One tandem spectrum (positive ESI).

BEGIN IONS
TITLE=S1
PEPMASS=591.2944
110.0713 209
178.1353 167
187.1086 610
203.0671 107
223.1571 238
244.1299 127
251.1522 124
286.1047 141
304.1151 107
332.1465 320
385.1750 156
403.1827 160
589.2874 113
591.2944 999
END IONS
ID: No annotation. Eluted at 0.9 min.

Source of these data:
Source: Escherichia coli
Mass spectrometer: maXis 4G
Preparation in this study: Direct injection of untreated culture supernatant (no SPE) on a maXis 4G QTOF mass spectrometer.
Setting: American Gut bloom isolates
Extract: untreated, no SPE
Method: direct injection, maXis 4G
Material: culture supernatant
Data set: AMG Bloom Attack untreated supernatant
